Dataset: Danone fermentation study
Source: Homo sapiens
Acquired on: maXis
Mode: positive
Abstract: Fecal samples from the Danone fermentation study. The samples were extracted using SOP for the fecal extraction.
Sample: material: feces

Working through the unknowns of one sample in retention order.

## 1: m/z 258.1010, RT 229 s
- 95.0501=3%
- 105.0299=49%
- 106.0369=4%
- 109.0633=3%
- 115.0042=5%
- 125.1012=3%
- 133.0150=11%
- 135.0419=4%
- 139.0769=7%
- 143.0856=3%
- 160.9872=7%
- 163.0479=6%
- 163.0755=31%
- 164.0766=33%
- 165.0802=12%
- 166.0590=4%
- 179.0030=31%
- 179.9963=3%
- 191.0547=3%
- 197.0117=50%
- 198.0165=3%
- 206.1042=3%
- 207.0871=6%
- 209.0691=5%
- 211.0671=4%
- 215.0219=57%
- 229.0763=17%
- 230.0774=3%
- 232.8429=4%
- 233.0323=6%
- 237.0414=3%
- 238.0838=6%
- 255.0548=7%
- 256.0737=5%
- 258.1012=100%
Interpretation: Likely calcium adduct ion: CaC10H20NO4+.

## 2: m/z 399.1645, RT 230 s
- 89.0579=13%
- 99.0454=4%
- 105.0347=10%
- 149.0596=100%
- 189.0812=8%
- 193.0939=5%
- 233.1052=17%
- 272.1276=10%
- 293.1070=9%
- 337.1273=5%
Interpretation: Ion formula probably C19H27O9+. This scan alone may not settle the call.

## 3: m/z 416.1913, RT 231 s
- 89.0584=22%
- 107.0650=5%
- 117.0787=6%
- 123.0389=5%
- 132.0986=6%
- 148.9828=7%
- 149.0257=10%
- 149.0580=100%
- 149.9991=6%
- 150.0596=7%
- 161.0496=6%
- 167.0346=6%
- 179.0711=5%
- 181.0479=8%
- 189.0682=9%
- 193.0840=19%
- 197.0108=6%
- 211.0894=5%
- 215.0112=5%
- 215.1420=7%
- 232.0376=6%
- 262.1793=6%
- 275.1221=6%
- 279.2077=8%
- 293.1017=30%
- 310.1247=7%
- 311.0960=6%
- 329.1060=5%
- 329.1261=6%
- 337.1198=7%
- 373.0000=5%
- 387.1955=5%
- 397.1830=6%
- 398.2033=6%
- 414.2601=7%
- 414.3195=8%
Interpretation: Ion formula probably C20H26N5O5+. This scan alone may not settle the call.

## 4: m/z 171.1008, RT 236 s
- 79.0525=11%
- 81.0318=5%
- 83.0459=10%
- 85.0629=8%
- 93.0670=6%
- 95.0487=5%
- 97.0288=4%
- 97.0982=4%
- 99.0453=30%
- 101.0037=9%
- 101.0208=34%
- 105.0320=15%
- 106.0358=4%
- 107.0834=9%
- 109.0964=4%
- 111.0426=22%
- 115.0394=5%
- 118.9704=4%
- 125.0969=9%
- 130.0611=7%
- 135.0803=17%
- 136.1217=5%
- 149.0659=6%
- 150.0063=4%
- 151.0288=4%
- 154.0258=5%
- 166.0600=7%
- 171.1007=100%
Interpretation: The ion is C9H15O3+. This scan alone may not settle the call.

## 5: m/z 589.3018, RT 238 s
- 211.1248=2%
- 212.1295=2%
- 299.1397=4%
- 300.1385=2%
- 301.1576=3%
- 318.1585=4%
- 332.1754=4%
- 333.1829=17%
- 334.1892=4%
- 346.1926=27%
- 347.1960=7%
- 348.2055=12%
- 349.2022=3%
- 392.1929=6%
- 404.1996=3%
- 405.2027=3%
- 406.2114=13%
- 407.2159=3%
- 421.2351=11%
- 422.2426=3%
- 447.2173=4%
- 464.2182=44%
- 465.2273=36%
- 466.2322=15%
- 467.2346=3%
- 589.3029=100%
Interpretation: Ion C33H41N4O6+, likely [M+H]+ of C33H40N4O6; structure open. Class: Tetrapyrroles and derivatives.
Candidates for C33H40N4O6 [M+H]+, with the chance of each: CC=C1C(=CC2=NC(=Cc3[nH]c(CC4NC(=O)C(CC)=C4C)c(C)c3CCC(=O)O)C(CCC(=O)O)=C2C)NC(=O)C1C (in silico), p=0.10; something else, p=0.90

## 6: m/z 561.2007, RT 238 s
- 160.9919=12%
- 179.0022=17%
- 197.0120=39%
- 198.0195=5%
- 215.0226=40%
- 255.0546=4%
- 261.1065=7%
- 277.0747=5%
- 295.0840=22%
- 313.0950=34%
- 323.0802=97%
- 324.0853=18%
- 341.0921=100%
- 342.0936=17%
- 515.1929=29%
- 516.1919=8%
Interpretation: Ion formula probably C29H29F4N2O5+. This scan alone may not settle the call.

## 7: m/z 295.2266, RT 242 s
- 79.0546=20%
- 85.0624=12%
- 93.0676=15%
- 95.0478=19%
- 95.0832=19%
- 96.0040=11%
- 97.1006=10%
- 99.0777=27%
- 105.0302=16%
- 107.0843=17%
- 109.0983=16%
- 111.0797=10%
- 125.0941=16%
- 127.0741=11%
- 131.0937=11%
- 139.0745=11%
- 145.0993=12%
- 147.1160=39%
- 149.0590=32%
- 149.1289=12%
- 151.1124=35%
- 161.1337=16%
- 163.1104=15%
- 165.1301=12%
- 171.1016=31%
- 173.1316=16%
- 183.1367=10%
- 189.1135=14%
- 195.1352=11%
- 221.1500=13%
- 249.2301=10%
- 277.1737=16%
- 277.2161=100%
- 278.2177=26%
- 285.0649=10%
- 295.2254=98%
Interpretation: Assigned ions: 277.2161 C18H29O2+, 151.1124 C10H15O+, 147.1160 C11H15+. The ion is C18H31O3+.

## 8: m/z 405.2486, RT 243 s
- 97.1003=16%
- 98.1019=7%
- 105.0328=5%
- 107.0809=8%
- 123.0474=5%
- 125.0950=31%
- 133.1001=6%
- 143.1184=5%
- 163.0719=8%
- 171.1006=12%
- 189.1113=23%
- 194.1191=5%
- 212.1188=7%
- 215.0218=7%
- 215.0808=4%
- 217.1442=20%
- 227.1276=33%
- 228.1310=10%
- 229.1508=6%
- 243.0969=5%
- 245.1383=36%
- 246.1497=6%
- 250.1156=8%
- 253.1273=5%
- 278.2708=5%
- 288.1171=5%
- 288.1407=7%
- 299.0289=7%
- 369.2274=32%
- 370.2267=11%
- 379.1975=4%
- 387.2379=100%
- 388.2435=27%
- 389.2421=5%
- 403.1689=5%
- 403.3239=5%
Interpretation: Fragments: 387.2379 C20H35O7+, 245.1383 C12H21O5+, 227.1276 C12H19O4+. Ion formula probably C20H37O8+.

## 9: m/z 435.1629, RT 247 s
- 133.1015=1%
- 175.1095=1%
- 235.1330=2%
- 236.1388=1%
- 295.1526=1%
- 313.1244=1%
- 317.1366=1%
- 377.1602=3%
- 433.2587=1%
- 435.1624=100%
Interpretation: Ion formula probably C20H28NaO9+. This scan alone may not settle the call.

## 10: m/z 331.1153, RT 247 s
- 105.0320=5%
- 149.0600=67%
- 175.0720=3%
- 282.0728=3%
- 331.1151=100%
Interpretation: Assigned ions: 175.0720 C9H12NaO2+, 149.0600 C9H9O2+. Ion formula probably C16H20NaO6+.

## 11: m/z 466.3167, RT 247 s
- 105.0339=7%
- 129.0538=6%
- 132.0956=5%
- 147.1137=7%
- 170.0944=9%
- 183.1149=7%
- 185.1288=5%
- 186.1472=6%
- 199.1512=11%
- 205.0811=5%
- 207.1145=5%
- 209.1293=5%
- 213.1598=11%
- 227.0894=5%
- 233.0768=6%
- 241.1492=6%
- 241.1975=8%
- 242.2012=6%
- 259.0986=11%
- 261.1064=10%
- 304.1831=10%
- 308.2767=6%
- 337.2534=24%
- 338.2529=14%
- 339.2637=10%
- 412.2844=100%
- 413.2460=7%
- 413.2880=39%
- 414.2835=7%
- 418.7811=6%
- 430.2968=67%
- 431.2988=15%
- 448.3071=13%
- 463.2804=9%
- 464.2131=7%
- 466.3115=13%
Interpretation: Tentatively glycocholic acid, CC(CCC(=O)NCC(=O)O)C1CCC2C3C(O)CC4CC(O)CCC4(C)C3CC(O)C12C or a related isomer (C26H43NO6, [M+H]+). This scan alone may not settle the call.
Candidates for C26H43NO6 [M+H]+, with the chance of each: CC(CCC(=O)NCC(=O)O)C1CCC2C3(O)CCC4CC(O)CCC4(C)C3CC(O)C12C, p=0.07; glycohyocholic acid, CC(CCC(=O)NCC(=O)O)C1CCC2C3C(O)C(O)C4CC(O)CCC4(C)C3CCC12C, p=0.04; glycocholic acid, CC(CCC(=O)NCC(=O)O)C1CCC2C3C(O)CC4CC(O)CCC4(C)C3CC(O)C12C, p=0.03; something else, p=0.86

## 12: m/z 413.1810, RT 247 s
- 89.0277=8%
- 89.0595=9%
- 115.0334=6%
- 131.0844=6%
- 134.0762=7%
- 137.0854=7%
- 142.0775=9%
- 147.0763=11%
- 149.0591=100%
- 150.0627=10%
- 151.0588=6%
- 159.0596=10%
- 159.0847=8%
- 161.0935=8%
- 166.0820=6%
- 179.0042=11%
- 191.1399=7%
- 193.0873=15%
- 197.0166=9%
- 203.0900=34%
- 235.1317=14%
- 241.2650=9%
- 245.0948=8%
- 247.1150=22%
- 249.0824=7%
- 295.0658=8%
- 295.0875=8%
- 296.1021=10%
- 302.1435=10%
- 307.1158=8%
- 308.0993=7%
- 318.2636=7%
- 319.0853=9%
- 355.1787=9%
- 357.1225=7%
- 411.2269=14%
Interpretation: Ion formula probably C21H25N4O5+. This scan alone may not settle the call.

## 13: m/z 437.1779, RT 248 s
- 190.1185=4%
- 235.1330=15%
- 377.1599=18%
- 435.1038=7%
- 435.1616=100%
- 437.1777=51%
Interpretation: Main product ions: 377.1599 C20H25O7+, 235.1330 C14H19O3+. Ion C20H30NaO9+, likely [M+Na]+ of C20H30O9; structure open.

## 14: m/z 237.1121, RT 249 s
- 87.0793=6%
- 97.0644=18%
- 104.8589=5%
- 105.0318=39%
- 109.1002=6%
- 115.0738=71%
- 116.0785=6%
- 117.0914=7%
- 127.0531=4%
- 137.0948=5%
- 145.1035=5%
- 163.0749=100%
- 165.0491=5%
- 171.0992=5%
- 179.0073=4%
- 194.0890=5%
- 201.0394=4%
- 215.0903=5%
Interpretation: Ion C13H17O4+, likely [M+H]+ of C13H16O4; structure open. This scan alone may not settle the call.

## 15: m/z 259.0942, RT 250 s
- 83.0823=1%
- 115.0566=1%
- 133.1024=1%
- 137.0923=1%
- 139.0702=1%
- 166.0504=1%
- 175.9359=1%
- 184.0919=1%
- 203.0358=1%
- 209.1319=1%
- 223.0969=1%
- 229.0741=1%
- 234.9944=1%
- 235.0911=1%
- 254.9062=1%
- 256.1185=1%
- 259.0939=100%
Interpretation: Ion formula probably C13H16NaO4+. This scan alone may not settle the call.

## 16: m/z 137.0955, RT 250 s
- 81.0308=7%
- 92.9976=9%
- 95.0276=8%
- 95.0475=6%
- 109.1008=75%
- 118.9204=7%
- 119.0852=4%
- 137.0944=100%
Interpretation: Fragments: 119.0852 C9H11+, 109.1008 C8H13+. Ion formula probably C9H13O+.
